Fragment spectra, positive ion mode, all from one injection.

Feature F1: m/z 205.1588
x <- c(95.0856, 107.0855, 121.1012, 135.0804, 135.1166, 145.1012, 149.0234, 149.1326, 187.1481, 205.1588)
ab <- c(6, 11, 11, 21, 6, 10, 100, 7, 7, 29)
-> Composition C14H21O+; not identified further. Some main peaks are unassigned, so the spectrum may be mixed. Retention time: 10.5 min.

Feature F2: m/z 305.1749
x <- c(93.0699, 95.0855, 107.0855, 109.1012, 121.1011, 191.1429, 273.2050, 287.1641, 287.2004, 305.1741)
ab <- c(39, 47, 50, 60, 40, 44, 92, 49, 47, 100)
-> Composition C18H25O4+; not identified further. Retention time: 9.6 min.
Assigned peaks: 93.0699: C7H9+ | 95.0855: C7H11+ | 107.0855: C8H11+ loss of C10H14O4 | 109.1012: C8H13+ loss of C10H12O4 | 191.1429: C13H19O+ loss of C5H6O3 | 287.1641: C18H23O3+ loss of H2O | 305.1741: C18H25O4+ precursor

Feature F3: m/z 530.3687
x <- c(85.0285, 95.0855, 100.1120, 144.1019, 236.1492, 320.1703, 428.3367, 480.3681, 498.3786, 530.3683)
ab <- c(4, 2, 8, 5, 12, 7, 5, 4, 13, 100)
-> Ranked ion formulas (unconfirmed): C28H52NO8+ (score 0.84, explains 100%). If C28H52NO8+: assigned ions: 428.3367 C24H46NO5+, 320.1703 C14H26NO7+, 236.1492 C10H22NO5+, 95.0855 C7H11+, 85.0285 C4H5O2+. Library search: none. Retention time: 10.2 min.

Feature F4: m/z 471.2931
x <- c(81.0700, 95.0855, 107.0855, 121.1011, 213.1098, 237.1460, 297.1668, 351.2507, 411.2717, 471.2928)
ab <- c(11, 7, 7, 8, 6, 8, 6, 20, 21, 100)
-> Best ion formula, uncertain: C23H44NaO8+. This ion alone may not settle the call. Retention time: 9.5 min.
Assigned peaks: 81.0700: C6H9+ | 95.0855: C7H11+ | 107.0855: C8H11+ | 213.1098: C9H18NaO4+ | 237.1460: C12H22NaO3+ | 297.1668: C14H26NaO5+ loss of C9H18O3 | 351.2507: C19H36NaO4+ loss of C4H8O4 | 411.2717: C21H40NaO6+ loss of C2H4O2 | 471.2928: C23H44NaO8+ precursor

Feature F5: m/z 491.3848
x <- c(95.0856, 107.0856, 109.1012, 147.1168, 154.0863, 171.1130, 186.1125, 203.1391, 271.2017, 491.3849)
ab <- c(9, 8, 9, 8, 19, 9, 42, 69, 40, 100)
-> C29H51N2O4+; most likely C29H50N2O4 as [M+H]+. No structure assigned. Retention time: 8.0 min.
Assigned peaks: 95.0856: C7H11+ | 107.0856: C8H11+ | 109.1012: C8H13+ | 147.1168: C11H15+ | 154.0863: C8H12NO2+ | 171.1130: C8H15N2O2+ | 186.1125: C9H16NO3+ | 203.1391: C9H19N2O3+ | 271.2017: C14H27N2O3+ | 491.3849: C29H51N2O4+ precursor

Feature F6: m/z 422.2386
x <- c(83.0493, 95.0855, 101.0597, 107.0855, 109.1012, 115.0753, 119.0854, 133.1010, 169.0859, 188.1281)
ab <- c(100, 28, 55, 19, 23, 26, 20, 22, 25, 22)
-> Best ion formula, uncertain: C19H36NO9+. Retention time: 9.0 min.
Assigned peaks: 83.0493: C5H7O+ | 95.0855: C7H11+ | 101.0597: C5H9O2+ | 107.0855: C8H11+ | 109.1012: C8H13+ | 115.0753: C6H11O2+ | 119.0854: C9H11+ | 169.0859: C9H13O3+ | 188.1281: C9H18NO3+

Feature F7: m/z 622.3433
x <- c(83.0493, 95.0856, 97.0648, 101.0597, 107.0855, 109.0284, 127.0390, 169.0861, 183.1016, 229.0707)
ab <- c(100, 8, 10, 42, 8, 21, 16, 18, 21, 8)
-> Best ion formula, uncertain: C29H52NO13+. Retention time: 10.0 min.
Assigned peaks: 83.0493: C5H7O+ | 95.0856: C7H11+ | 97.0648: C6H9O+ | 101.0597: C5H9O2+ | 107.0855: C8H11+ | 109.0284: C6H5O2+ | 127.0390: C6H7O3+ | 169.0861: C9H13O3+ | 183.1016: C10H15O3+ | 229.0707: C10H13O6+

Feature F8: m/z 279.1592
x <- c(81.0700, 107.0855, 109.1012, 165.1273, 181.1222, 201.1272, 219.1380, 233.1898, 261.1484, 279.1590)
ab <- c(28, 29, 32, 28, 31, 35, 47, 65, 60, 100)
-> Composition C16H23O4+; not identified further. Retention time: 8.7 min.
Assigned peaks: 81.0700: C6H9+ loss of C10H14O4 | 107.0855: C8H11+ loss of C8H12O4 | 109.1012: C8H13+ loss of C8H10O4 | 165.1273: C11H17O+ loss of C5H6O3 | 181.1222: C11H17O2+ loss of C5H6O2 | 201.1272: C14H17O+ loss of C2H6O3 | 219.1380: C14H19O2+ loss of C2H4O2 | 261.1484: C16H21O3+ loss of H2O | 279.1590: C16H23O4+ precursor

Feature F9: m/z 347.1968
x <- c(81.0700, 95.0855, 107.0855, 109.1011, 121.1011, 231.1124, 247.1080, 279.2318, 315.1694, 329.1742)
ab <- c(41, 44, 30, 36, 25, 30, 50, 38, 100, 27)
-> Mass differences fit CH4O to 315.1694. Small ions: 109.1011 C8H13+, 107.0855 C8H11+, 95.0855 C7H11+, 81.0700 C6H9+. Ranked ion formulas (unconfirmed): C19H27N2O4+ (score 0.42, explains 86%). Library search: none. Retention time: 8.9 min.

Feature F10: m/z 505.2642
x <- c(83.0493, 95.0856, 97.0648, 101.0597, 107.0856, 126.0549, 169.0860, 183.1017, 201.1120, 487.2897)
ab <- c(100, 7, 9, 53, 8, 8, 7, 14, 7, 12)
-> Best ion formula, uncertain: C24H41O11+. Retention time: 9.4 min.
Assigned peaks: 83.0493: C5H7O+ | 95.0856: C7H11+ | 97.0648: C6H9O+ | 101.0597: C5H9O2+ | 107.0856: C8H11+ | 169.0860: C9H13O3+ | 183.1017: C10H15O3+ | 201.1120: C10H17O4+

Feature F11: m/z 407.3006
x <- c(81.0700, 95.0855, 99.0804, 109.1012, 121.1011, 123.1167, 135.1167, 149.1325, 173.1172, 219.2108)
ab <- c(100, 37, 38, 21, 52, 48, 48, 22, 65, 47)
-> Ranked ion formulas (unconfirmed): C21H43O7+ (score 0.82, explains 96%). If right, neutral C21H42O7, [M+H]+. If C21H43O7+: assigned ions: 219.2108 C16H27+, 173.1172 C9H17O3+, 149.1325 C11H17+, 135.1167 C10H15+, 123.1167 C9H15+, 109.1012 C8H13+, 99.0804 C6H11O+, 95.0855 C7H11+, 81.0700 C6H9+. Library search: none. Retention time: 8.8 min.

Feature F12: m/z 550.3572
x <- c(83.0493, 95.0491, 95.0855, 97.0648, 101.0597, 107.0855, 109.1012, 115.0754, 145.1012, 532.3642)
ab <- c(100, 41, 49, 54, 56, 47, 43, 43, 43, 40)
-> Small ions: 115.0754 C6H11O2+, 109.1012 C8H13+, 107.0855 C8H11+, 101.0597 C5H9O2+, 97.0648 C6H9O+, 95.0855 C7H11+, 95.0491 C6H7O+, 83.0493 C5H7O+. Ranked ion formulas (unconfirmed): C27H52NO10+ (score 0.17, explains 95%). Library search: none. Retention time: 9.9 min.

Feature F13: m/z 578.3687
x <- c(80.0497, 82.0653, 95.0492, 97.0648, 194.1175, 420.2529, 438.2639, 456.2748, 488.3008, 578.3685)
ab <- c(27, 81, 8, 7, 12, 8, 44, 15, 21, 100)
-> Best ion formula, uncertain: C32H52NO8+. A better scan would help confirm this. Retention time: 10.0 min.
Assigned peaks: 80.0497: C5H6N+ | 82.0653: C5H8N+ | 95.0492: C6H7O+ | 97.0648: C6H9O+ | 194.1175: C11H16NO2+ | 488.3008: C28H42NO6+ loss of C4H10O2 | 578.3685: C32H52NO8+ precursor

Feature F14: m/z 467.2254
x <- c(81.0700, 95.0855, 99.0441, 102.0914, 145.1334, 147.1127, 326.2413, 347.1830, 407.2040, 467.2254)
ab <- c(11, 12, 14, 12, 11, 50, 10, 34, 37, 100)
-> Mass differences fit C2H4O2 to 407.2040. Small ions: 147.1127 C6H15N2O2+, 145.1334 C7H17N2O+, 102.0914 C5H12NO+, 99.0441 C5H7O2+, 95.0855 C7H11+, 81.0700 C6H9+. Ranked ion formulas (unconfirmed): C20H31N6O7+ (score 0.33, explains 100%). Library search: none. Retention time: 8.1 min.

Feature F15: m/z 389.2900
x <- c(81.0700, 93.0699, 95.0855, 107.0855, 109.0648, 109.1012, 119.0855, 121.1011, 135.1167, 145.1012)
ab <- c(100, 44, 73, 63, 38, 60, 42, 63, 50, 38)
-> Ranked ion formulas (unconfirmed): C21H41O6+ (score 0.87, explains 100%). If right, neutral C21H40O6, [M+H]+. If C21H41O6+: fragments: 135.1167 C10H15+, 119.0855 C9H11+, 109.1012 C8H13+, 109.0648 C7H9O+, 107.0855 C8H11+, 95.0855 C7H11+, 93.0699 C7H9+, 81.0700 C6H9+. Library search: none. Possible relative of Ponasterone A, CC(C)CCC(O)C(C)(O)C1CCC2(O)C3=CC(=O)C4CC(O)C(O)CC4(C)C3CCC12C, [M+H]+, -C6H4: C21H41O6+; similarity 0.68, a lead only. Retention time: 9.5 min.

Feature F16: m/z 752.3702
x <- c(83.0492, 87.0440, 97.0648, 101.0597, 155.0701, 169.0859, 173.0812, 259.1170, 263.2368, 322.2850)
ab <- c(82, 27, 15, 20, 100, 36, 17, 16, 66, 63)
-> C34H58NO17+; most likely C34H54O17 as [M+NH4]+. No structure assigned. Retention time: 9.8 min.
Candidates for C34H54O17 [M+NH4]+, with the chance of each: CCOC(=O)CC(C)OC(=O)CC(C)OC(=O)CC(C)OC(=O)CC(C)OC(=O)CC(C)OC(=O)CC(C)OC(=O)CC(C)OC(=O)CC(C)O (in silico) 0.10 | not listed 0.90
Assigned peaks: 83.0492: C5H7O+ | 87.0440: C4H7O2+ | 97.0648: C6H9O+ | 101.0597: C5H9O2+ | 155.0701: C8H11O3+ | 169.0859: C9H13O3+ | 173.0812: C8H13O4+ | 259.1170: C12H19O6+ | 263.2368: C18H31O+

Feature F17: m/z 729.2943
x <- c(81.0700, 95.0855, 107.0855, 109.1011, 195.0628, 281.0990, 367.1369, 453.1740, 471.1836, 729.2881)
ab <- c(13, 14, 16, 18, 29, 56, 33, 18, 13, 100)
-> Small ions: 109.1011 C8H13+, 107.0855 C8H11+, 95.0855 C7H11+, 81.0700 C6H9+. No formula scored well. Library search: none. Retention time: 9.4 min.

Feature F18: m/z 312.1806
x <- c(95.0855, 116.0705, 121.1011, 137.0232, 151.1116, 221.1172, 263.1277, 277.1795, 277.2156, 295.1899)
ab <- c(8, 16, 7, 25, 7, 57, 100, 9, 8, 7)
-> C16H26NO5+; most likely C16H22O5 as [M+NH4]+. No structure assigned. Retention time: 9.0 min.
Assigned peaks: 95.0855: C7H11+ | 137.0232: C7H5O3+ loss of C9H21NO2 | 151.1116: C10H15O+ loss of C6H11NO4 | 221.1172: C13H17O3+ loss of C3H9NO2 | 263.1277: C15H19O4+ loss of CH7NO

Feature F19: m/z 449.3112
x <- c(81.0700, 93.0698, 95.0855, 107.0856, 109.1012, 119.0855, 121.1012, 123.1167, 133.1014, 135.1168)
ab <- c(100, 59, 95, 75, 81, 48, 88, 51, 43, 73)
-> Ranked ion formulas (unconfirmed): C23H45O8+ (score 0.86, explains 100%). If right, neutral C23H44O8, [M+H]+. If C23H45O8+: assigned ions: 135.1168 C10H15+, 123.1167 C9H15+, 119.0855 C9H11+, 109.1012 C8H13+, 107.0856 C8H11+, 95.0855 C7H11+, 93.0698 C7H9+, 81.0700 C6H9+. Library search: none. Retention time: 9.6 min.

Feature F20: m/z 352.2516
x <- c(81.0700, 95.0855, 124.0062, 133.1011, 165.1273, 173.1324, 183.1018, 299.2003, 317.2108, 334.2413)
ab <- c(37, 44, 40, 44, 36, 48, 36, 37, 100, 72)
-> C17H38NO4S+; most likely C17H37NO4S as [M+H]+. No structure assigned. A better scan would help confirm this. Retention time: 9.8 min.
Assigned peaks: 81.0700: C6H9+ | 95.0855: C7H11+ | 124.0062: C2H6NO3S+ | 165.1273: C11H17O+ loss of C6H21NO3S | 173.1324: C13H17+ loss of C4H21NO4S | 183.1018: C10H15O3+ loss of C7H23NOS | 334.2413: C17H36NO3S+ loss of H2O

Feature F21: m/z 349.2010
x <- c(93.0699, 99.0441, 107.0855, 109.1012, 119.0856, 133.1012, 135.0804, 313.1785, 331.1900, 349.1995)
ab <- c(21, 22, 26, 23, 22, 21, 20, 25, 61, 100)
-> C20H29O5+; most likely C20H28O5 as [M+H]+. No structure assigned. Retention time: 7.9 min.
Assigned peaks: 93.0699: C7H9+ | 99.0441: C5H7O2+ | 107.0855: C8H11+ | 109.1012: C8H13+ | 119.0856: C9H11+ | 135.0804: C9H11O+ | 331.1900: C20H27O4+ loss of H2O | 349.1995: C20H29O5+ precursor

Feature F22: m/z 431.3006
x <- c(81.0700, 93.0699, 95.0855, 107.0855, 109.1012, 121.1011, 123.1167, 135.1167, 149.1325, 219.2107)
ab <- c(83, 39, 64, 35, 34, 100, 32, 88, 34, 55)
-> Ranked ion formulas (unconfirmed): C23H43O7+ (score 0.86, explains 97%). If right, neutral C23H42O7, [M+H]+. If C23H43O7+: assigned ions: 219.2107 C16H27+, 149.1325 C11H17+, 135.1167 C10H15+, 123.1167 C9H15+, 109.1012 C8H13+, 107.0855 C8H11+, 95.0855 C7H11+, 93.0699 C7H9+, 81.0700 C6H9+. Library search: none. Retention time: 9.5 min.

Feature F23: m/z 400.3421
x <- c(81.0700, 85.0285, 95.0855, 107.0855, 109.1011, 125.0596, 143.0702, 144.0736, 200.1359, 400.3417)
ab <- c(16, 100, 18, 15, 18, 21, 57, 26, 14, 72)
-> Best ion formula, uncertain: C23H46NO4+. Class: Fatty Acyls. Retention time: 10.2 min.
Assigned peaks: 81.0700: C6H9+ | 85.0285: C4H5O2+ | 95.0855: C7H11+ | 107.0855: C8H11+ | 109.1011: C8H13+ | 125.0596: C7H9O2+ | 143.0702: C7H11O3+ | 400.3417: C23H46NO4+ precursor

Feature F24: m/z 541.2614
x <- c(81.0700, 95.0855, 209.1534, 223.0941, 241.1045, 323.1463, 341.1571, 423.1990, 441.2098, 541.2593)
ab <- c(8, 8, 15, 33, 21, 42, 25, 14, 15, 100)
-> Small ions: 95.0855 C7H11+, 81.0700 C6H9+. No formula scored well. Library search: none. Retention time: 9.8 min.

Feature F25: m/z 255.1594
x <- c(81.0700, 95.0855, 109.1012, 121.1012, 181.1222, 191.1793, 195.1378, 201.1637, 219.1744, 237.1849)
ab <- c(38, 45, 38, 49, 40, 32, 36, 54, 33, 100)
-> Composition C14H23O4+; not identified further. Retention time: 9.4 min.
Assigned peaks: 81.0700: C6H9+ loss of C8H14O4 | 95.0855: C7H11+ loss of C7H12O4 | 109.1012: C8H13+ loss of C6H10O4 | 181.1222: C11H17O2+ loss of C3H6O2 | 195.1378: C12H19O2+ loss of C2H4O2

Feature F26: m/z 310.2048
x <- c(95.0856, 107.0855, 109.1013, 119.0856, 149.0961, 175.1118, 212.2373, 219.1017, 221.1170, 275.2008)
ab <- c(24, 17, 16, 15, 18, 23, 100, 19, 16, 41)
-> Small ions: 119.0856 C9H11+, 109.1013 C8H13+, 107.0855 C8H11+, 95.0856 C7H11+. No formula scored well. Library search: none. Retention time: 9.2 min.

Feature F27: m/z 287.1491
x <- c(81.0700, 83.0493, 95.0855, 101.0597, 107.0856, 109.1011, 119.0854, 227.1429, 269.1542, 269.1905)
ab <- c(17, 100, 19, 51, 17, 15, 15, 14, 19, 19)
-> Best ion formula, uncertain: C14H23O6+. This ion alone may not settle the call. Retention time: 9.0 min.
Assigned peaks: 81.0700: C6H9+ | 83.0493: C5H7O+ | 95.0855: C7H11+ loss of C7H12O6 | 101.0597: C5H9O2+ loss of C9H14O4 | 107.0856: C8H11+ loss of C6H12O6 | 109.1011: C8H13+ loss of C6H10O6 | 119.0854: C9H11+ loss of C5H12O6

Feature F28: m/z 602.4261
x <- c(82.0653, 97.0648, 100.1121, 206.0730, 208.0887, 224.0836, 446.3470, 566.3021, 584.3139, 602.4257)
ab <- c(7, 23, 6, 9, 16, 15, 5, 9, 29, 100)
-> Small ions: 100.1121 C6H14N+, 97.0648 C6H9O+, 82.0653 C5H8N+. No formula scored well. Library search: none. Retention time: 10.3 min.

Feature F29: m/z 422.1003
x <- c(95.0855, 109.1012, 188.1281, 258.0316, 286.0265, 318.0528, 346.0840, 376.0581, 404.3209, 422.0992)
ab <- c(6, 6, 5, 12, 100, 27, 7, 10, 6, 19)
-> Likely O-Des[2-aminoethyl]-O-carboxymethyl dehydroamlodipine, CCOC(=O)c1c(COCC(=O)O)nc(C)c(C(=O)OC)c1-c1ccccc1Cl (C20H20ClNO7, [M+H]+). Retention time: 8.5 min.
Candidates for C20H20ClNO7 [M+H]+, with the chance of each: O-Des[2-aminoethyl]-O-carboxymethyl dehydroamlodipine, CCOC(=O)c1c(COCC(=O)O)nc(C)c(C(=O)OC)c1-c1ccccc1Cl 0.89 | not listed 0.11
Assigned peaks: 95.0855: C7H11+ | 109.1012: C8H13+ | 258.0316: C14H9ClNO2+ loss of C6H12O5 | 286.0265: C15H9ClNO3+ loss of C5H12O4 | 318.0528: C16H13ClNO4+ loss of C4H8O3 | 346.0840: C18H17ClNO4+ (*Cc1nc(C)c(C(=O)OC)c(-c2ccccc2Cl)c1C(=O)OCC) | 376.0581: C18H15ClNO6+ loss of C2H6O | 422.0992: C20H21ClNO7+ precursor

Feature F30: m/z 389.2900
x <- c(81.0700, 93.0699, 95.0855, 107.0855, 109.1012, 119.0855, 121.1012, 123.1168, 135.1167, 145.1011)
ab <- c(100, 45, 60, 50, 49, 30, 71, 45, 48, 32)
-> Ranked ion formulas (unconfirmed): C21H41O6+ (score 0.87, explains 100%). If right, neutral C21H40O6, [M+H]+. If C21H41O6+: fragment formulas: 135.1167 C10H15+, 123.1168 C9H15+, 119.0855 C9H11+, 109.1012 C8H13+, 107.0855 C8H11+, 95.0855 C7H11+, 93.0699 C7H9+, 81.0700 C6H9+. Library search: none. Retention time: 8.8 min.

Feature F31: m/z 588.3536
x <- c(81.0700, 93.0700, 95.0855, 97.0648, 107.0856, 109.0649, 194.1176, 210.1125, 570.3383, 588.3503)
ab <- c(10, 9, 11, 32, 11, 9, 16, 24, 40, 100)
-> Best ion formula, uncertain: C31H51NNaO8+. This ion alone may not settle the call. Retention time: 9.6 min.
Assigned peaks: 81.0700: C6H9+ | 93.0700: C7H9+ | 95.0855: C7H11+ | 97.0648: C6H9O+ | 107.0856: C8H11+ | 109.0649: C7H9O+ | 194.1176: C11H16NO2+ | 210.1125: C11H16NO3+ | 570.3383: C31H49NNaO7+ loss of H2O | 588.3503: C31H51NNaO8+ precursor

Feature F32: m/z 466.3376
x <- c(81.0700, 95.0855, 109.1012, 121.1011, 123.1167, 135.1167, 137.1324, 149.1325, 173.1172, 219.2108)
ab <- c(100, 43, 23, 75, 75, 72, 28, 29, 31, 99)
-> Best ion formula, uncertain: C23H48NO8+. Retention time: 9.5 min.
Assigned peaks: 81.0700: C6H9+ | 95.0855: C7H11+ | 109.1012: C8H13+ | 123.1167: C9H15+ | 135.1167: C10H15+ | 137.1324: C10H17+ | 149.1325: C11H17+ | 173.1172: C9H17O3+ | 219.2108: C16H27+

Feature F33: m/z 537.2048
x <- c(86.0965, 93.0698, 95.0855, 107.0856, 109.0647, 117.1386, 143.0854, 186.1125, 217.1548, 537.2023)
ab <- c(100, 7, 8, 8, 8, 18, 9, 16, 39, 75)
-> Ranked ion formulas (unconfirmed): C20H33N4O13+ (score 0.55, explains 96%). If right, neutral C20H32N4O13, [M+H]+. If C20H33N4O13+: fragments: 217.1548 C10H21N2O3+, 186.1125 C9H16NO3+, 143.0854 C11H11+, 117.1386 C6H17N2+, 109.0647 C7H9O+, 107.0856 C8H11+, 95.0855 C7H11+, 93.0698 C7H9+, 86.0965 C5H12N+. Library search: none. Retention time: 8.4 min.

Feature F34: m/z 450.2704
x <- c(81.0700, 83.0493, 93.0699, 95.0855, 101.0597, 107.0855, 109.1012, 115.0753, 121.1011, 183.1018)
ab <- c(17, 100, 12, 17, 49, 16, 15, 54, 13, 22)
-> Ranked ion formulas (unconfirmed): C21H40NO9+ (score 0.83, explains 100%). If right, neutral C21H36O9, [M+NH4]+. If C21H40NO9+: peaks explained: 183.1018 C10H15O3+, 115.0753 C6H11O2+, 109.1012 C8H13+, 107.0855 C8H11+, 101.0597 C5H9O2+, 95.0855 C7H11+, 93.0699 C7H9+, 83.0493 C5H7O+, 81.0700 C6H9+. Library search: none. Retention time: 9.9 min.

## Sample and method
Source given for the study: intertidal stromatolite eubacteria ensemble
Acquired on: Q Exactive
Preparation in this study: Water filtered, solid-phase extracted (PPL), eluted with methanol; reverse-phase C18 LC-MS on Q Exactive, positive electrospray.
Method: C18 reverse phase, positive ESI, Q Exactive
Setting: stromatolite barrage pool
Material: pool water (dissolved organic matter)
Site: S7
Dataset: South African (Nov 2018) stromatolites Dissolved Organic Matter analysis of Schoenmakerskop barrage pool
